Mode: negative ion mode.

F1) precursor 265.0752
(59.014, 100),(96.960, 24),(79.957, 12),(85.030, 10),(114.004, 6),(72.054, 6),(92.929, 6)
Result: Best ion formula, uncertain: C10H17O6S-. This scan alone may not settle the call. (p = 0.85). It comes off at 19 s. CE 77.

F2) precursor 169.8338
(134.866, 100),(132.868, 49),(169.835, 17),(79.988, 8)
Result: Likely inorganic or metal-containing ion. This scan alone may not settle the call. (p = 0.78). It comes off at 16 s. CE 77.

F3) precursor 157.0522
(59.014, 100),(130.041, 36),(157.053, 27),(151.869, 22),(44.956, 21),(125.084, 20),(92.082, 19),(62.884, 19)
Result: The ion is C8H5N4-. This scan alone may not settle the call. Some main peaks are unassigned, so the spectrum may be mixed. The spectrum may be mixed. It comes off at 16 s. CE 77.

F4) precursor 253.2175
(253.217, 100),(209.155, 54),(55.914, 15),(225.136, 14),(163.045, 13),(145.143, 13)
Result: The ion is C16H29O2-. This scan alone may not settle the call. It comes off at 16 s. CE 77.

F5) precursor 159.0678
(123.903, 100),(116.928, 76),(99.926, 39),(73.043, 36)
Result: The ion is C8H7N4-. This scan alone may not settle the call. Some main peaks are unassigned, so the spectrum may be mixed. The spectrum may be mixed. It comes off at 16 s. CE 77.

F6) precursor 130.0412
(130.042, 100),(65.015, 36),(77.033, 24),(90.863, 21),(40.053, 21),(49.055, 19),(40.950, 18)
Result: The ion is C7H4N3-. This scan alone may not settle the call. The spectrum may be mixed. It comes off at 16 s. CE 77.

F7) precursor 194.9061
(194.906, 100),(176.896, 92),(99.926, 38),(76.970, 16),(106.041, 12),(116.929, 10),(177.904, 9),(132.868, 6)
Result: Likely inorganic or metal-containing ion. (p = 0.80). It comes off at 17 s. CE 77.

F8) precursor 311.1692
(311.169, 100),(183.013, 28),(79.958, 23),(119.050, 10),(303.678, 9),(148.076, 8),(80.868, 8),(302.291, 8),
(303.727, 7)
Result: Best ion formula, uncertain: C17H27O3S-. (p = 0.65). It comes off at 18 s. CE 77.
Possible structures for C17H28O3S [M-H]- (probability): 0.08 4-undecan-3-ylbenzenesulfonic acid, CCCCCCCCC(CC)c1ccc(S(=O)(=O)O)cc1; 0.04 C11-LAS, CCCCCCC(CCCC)c1ccc(S(=O)(=O)O)cc1; 0.88 something else

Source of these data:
Instrument: Thermo Orbitrap Exploris 240
Run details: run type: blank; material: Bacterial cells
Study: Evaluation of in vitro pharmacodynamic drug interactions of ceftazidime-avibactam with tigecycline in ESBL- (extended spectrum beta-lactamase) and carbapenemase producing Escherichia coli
